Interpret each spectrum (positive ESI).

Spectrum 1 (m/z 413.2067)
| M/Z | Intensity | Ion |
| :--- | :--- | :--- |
| 86.097 | 24 | C5H12N+ |
| 119.049 | 13 | C8H7O+ |
| 129.102 | 12 | C6H13N2O+ |
| 137.058 | 32 |  |
| 147.044 | 54 | C9H7O2+ |
| 220.130 | 33 |  |
| 237.158 | 29 |  |
| 245.187 | 30 |  |
| 250.143 | 38 | C14H20NO3+ (loss of C9H9NO2) |
| 267.170 | 100 | C14H23N2O3+ (loss of C9H6O2) |
| 268.177 | 12 | C14H24N2O3+• |
| 284.194 | 25 |  |
| 411.206 | 16 |  |
| 413.207 | 87 | C23H29N2O5+ precursor |
Annotation: C23H29N2O5+; most likely C23H28N2O5 as [M+H]+. No structure assigned. (p = 0.81). Eluted at 208 s.

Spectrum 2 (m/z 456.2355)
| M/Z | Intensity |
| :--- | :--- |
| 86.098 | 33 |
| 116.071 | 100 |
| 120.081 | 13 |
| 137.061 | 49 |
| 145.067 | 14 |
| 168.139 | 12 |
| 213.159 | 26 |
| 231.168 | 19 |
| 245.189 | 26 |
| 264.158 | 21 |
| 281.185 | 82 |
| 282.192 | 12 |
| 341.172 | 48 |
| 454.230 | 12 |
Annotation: Fragments with one fitting formula: 168.139 C10H18NO+, 137.061 C8H9O2+, 120.081 C8H10N+, 116.071 C5H10NO2+. No formula scored well. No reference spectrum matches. Eluted at 215 s.

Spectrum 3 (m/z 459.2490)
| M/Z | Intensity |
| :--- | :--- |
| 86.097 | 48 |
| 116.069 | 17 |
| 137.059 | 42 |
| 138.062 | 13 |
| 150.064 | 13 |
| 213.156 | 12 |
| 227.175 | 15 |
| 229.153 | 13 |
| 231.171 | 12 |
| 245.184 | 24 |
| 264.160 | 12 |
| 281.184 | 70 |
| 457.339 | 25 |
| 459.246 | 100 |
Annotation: Fragments with one fitting formula: 86.097 C5H12N+. No formula scored well. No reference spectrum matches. Eluted at 216 s.

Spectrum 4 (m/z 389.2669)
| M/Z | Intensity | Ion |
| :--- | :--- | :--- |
| 145.100 | 21 |  |
| 157.101 | 13 | C12H13+ |
| 159.118 | 15 |  |
| 177.125 | 14 |  |
| 185.128 | 14 |  |
| 195.135 | 13 |  |
| 269.190 | 11 | C19H25O+ (loss of C5H12O3) |
| 335.235 | 15 |  |
| 343.257 | 18 |  |
| 353.245 | 95 | C24H33O2+ (loss of 2 H2O) |
| 354.251 | 23 |  |
| 371.258 | 100 | C24H35O3+ (loss of H2O) |
| 372.259 | 23 |  |
| 389.267 | 49 | C24H37O4+ precursor |
Annotation: Ion formula C24H37O4+; adduct and structure open. Likely class: Steroids and steroid derivatives. This scan alone may not settle the call. (p = 0.98). Eluted at 219 s.

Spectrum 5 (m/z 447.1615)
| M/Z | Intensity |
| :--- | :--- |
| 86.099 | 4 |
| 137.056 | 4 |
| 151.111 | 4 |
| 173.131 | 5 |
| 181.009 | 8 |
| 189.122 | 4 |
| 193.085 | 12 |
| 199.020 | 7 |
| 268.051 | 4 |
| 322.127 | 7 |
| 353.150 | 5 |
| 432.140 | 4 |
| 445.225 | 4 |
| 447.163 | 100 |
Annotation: No formula scored well. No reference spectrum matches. Eluted at 228 s.

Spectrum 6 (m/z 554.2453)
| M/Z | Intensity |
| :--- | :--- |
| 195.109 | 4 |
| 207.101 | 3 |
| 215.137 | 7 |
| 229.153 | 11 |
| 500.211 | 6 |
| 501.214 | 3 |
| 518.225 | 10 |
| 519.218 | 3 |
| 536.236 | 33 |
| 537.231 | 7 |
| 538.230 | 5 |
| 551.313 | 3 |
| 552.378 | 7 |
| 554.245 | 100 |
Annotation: Losses from the precursor: H2O to 536.236, 2 H2O to 518.225. Formula candidates: C27H37N3NaO8+, score 0.52; C27H35F3N3O6+, score 0.19. If right, neutral C27H37N3O8, [M+Na]+. If C27H37N3NaO8+: main product ions: 536.236 C27H35N3NaO7+, 229.153 C9H22N2NaO3+, 215.137 C8H20N2NaO3+, 207.101 C12H15O3+, 195.109 C8H16N2NaO2+. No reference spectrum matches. Eluted at 233 s.

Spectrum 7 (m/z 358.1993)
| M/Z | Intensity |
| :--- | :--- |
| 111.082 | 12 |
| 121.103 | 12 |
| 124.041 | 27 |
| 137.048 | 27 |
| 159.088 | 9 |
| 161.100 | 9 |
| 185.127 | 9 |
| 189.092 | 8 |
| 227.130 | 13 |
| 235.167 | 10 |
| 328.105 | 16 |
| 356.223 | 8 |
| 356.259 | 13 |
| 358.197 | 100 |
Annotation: No formula scored well. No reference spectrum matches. Eluted at 238 s.

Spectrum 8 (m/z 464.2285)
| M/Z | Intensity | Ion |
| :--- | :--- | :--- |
| 119.085 | 9 | C9H11+ |
| 120.084 | 14 |  |
| 133.063 | 25 | C7H7N3+• |
| 165.089 | 10 |  |
| 166.082 | 11 | C4H12N3O4+ |
| 175.087 | 9 | C10H11N2O+ |
| 193.084 | 100 | C9H11N3O2+• |
| 194.092 | 10 | C9H12N3O2+ |
| 209.080 | 23 | C11H13O4+ |
| 271.213 | 10 |  |
| 284.115 | 15 | C14H14N5O2+ (loss of C11H16O2) |
| 319.190 | 12 | C19H27O4+ (loss of C6H3N5) |
| 462.265 | 15 |  |
| 464.228 | 24 | C25H30N5O4+ precursor |
Annotation: Best ion formula, uncertain: C25H30N5O4+. (p = 0.57). Eluted at 240 s.

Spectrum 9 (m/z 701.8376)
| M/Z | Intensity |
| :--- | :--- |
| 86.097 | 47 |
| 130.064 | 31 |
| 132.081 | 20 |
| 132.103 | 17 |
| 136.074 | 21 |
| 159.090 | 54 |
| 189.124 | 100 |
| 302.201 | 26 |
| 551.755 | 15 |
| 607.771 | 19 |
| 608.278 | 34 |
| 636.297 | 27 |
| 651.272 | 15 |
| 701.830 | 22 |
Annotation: Fragments with one fitting formula: 132.081 C9H10N+, 86.097 C5H12N+. No formula scored well. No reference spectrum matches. Eluted at 244 s.

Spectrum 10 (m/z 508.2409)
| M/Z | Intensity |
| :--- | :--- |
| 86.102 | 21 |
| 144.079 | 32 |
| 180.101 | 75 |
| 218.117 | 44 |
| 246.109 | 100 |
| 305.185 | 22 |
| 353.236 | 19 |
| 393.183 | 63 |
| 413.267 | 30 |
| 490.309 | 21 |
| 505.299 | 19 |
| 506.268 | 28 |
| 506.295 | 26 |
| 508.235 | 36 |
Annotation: No formula scored well. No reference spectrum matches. Eluted at 246 s.

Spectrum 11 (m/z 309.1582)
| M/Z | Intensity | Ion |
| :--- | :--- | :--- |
| 107.049 | 7 | C7H7O+ |
| 122.095 | 10 |  |
| 143.076 | 5 |  |
| 144.080 | 100 | C10H10N+ (loss of C9H11NO2) |
| 145.087 | 13 |  |
| 161.108 | 6 | C10H13N2+ (loss of C9H8O2) |
| 164.106 | 7 |  |
| 182.116 | 31 |  |
| 183.120 | 18 |  |
| 186.099 | 6 |  |
| 247.180 | 9 |  |
| 291.183 | 6 |  |
| 307.200 | 20 |  |
| 309.162 | 32 | C19H21N2O2+ precursor |
Annotation: Best ion formula, uncertain: C19H21N2O2+. Likely class: Indoles and derivatives. (p = 0.59). Eluted at 259 s.
Structure candidates for C19H20N2O2 [M+H]+, most likely first: N-[2-(1H-indol-3-yl)ethyl]-2-(4-methylphenoxy)acetamide, Cc1ccc(OCC(=O)NCCc2c[nH]c3ccccc23)cc1 4%; 3-(2-hydroxyphenyl)-N-[2-(1H-indol-3-yl)ethyl]propanamide, O=C(CCc1ccccc1O)NCCc1c[nH]c2ccccc12 4%; 3-(3-hydroxyphenyl)-N-[2-(1H-indol-3-yl)ethyl]propanamide, O=C(CCc1cccc(O)c1)NCCc1c[nH]c2ccccc12 (in silico) 4%; something else 88%

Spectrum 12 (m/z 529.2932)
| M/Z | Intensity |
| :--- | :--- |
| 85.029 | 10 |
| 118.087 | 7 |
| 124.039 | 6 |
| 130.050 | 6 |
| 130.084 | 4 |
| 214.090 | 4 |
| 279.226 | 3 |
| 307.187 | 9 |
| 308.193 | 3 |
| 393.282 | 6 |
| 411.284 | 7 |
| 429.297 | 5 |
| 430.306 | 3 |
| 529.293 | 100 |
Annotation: Fragments with one fitting formula: 130.050 C5H8NO3+, 118.087 C5H12NO2+, 85.029 C4H5O2+. No formula scored well. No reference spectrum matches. Eluted at 316 s.

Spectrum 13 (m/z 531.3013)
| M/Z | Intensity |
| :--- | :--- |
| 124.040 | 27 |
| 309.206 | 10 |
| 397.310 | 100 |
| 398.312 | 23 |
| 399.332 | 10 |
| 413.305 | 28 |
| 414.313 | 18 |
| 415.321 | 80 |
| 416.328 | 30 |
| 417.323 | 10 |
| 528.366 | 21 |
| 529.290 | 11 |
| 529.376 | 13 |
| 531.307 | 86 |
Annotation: Fragments with one fitting formula: 124.040 C6H6NO2+. No formula scored well. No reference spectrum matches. Eluted at 343 s.

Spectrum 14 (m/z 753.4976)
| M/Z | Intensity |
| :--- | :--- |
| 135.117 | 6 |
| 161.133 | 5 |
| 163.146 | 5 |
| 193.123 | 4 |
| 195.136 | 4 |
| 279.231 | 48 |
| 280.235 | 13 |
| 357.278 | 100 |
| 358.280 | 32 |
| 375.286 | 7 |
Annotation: Fragments with one fitting formula: 161.133 C12H17+, 135.117 C10H15+. No formula scored well. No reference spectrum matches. Eluted at 349 s.

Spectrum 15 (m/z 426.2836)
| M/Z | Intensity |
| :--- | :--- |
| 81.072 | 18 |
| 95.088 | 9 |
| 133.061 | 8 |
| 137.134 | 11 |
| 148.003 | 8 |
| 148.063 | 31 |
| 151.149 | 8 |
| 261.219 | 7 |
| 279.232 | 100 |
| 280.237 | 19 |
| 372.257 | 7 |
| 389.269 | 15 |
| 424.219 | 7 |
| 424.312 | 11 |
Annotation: Best ion formula, uncertain: C23H40NO6+. Eluted at 358 s.

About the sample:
Source: Mus musculus
Acquired on: maXis
Strain: FVB
Treatment: high-fat diet
Time: 5 months
Antibiotics: none
Extract: ethanol-water (9:1)
Health: NASH driven HCC, TGFbrko
Material: feces
Method: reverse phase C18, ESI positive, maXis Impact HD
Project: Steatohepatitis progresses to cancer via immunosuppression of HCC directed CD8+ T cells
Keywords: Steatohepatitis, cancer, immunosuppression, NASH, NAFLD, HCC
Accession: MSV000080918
